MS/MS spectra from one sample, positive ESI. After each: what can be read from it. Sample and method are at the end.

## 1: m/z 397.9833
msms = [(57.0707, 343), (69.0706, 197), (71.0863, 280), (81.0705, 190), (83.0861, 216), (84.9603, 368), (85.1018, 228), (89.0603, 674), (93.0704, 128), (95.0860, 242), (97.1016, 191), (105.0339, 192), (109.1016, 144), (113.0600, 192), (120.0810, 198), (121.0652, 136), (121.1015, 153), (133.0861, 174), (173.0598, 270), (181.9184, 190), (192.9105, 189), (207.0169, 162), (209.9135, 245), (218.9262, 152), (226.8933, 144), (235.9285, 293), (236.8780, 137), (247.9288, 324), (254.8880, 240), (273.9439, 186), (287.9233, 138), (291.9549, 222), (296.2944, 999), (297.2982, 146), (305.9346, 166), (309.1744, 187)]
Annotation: Low-mass fragments fit 133.0861 C6H13O3+, 121.1015 C9H13+, 121.0652 C8H9O+, 120.0810 C8H10N+, 113.0600 C6H9O2+, 109.1016 C8H13+, 97.1016 C7H13+, 95.0860 C7H11+, 93.0704 C7H9+, 89.0603 C4H9O2+, 85.1018 C6H13+, 83.0861 C6H11+, 81.0705 C6H9+, 71.0863 C5H11+, 69.0706 C5H9+, 57.0707 C4H9+. Retention time: 17.2 min.

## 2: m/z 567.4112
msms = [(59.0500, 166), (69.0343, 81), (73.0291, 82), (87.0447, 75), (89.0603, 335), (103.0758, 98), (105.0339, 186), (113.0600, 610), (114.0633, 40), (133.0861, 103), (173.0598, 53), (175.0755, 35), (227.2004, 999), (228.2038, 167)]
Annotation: Low-mass fragments fit 133.0861 C6H13O3+, 113.0600 C6H9O2+, 103.0758 C5H11O2+, 89.0603 C4H9O2+, 87.0447 C4H7O2+, 73.0291 C3H5O2+, 69.0343 C4H5O+, 59.0500 C3H7O+. Retention time: 17.2 min.

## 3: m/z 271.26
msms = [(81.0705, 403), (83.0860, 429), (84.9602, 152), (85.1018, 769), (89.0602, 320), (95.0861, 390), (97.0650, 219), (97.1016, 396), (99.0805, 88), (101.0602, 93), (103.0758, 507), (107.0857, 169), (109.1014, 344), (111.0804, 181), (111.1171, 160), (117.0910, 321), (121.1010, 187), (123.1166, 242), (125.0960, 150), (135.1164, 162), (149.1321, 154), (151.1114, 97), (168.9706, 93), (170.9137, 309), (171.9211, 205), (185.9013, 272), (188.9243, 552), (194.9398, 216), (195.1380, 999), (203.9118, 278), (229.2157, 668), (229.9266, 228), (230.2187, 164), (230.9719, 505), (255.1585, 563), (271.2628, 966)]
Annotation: Not annotated. Retention time: 17.2 min.

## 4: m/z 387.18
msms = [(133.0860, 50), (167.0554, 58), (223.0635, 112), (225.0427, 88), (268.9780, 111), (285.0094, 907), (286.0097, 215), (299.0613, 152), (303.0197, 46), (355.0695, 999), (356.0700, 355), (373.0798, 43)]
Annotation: Reads as siloxane background ion. Retention time: 17.2 min.

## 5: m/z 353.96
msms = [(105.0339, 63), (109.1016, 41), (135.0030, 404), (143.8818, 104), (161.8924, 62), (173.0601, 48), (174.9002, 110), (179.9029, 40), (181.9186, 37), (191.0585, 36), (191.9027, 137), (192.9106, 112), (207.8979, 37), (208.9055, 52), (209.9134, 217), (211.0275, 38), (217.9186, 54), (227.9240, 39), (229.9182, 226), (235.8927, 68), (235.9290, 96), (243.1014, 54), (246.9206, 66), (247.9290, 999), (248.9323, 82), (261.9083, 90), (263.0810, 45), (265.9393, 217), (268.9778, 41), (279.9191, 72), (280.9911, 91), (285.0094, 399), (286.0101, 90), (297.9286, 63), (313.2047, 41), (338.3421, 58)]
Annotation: Reads as inorganic or metal-containing ion. Retention time: 17.2 min.

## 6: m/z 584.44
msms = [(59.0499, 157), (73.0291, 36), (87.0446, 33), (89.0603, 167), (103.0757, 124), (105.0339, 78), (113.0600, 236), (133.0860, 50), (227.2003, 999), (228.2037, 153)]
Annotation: Low-mass fragments fit 113.0600 C6H9O2+, 103.0757 C5H11O2+, 89.0603 C4H9O2+, 59.0499 C3H7O+. Retention time: 17.2 min.

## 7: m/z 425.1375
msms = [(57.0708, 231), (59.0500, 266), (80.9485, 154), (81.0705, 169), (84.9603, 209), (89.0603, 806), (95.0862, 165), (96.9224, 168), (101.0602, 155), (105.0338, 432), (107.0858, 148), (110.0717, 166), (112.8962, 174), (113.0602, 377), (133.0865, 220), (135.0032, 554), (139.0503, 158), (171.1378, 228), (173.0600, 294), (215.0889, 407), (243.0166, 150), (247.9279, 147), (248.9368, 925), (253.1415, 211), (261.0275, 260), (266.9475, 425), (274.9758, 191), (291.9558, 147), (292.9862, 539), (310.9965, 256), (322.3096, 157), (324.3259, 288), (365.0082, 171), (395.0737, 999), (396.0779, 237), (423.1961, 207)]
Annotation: Low-mass fragments fit 139.0503 C6H7N2O2+, 133.0865 C6H13O3+, 113.0602 C6H9O2+, 110.0717 C5H8N3+, 107.0858 C8H11+, 101.0602 C5H9O2+, 95.0862 C7H11+, 89.0603 C4H9O2+, 81.0705 C6H9+, 59.0500 C3H7O+. Retention time: 17.2 min.

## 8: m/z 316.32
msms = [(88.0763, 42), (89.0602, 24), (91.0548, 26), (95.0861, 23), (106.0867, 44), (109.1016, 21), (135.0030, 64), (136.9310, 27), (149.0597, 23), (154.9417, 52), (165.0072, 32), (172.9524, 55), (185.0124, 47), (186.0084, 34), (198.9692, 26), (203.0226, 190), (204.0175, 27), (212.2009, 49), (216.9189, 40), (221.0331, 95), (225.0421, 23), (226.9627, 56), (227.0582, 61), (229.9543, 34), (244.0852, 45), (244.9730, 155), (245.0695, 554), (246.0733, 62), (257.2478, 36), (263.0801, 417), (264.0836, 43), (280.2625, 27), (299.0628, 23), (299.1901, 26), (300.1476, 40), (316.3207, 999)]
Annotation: Low-mass fragments fit 106.0867 C4H12NO2+, 88.0763 C4H10NO+. Retention time: 17.2 min.

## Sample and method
Organism or sample type: Theonella swinhoei
Instrument: Q Exactive
Preparation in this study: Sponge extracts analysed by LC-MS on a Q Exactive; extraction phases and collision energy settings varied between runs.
Title: Theonella swinhoei (white chemotype)
MassIVE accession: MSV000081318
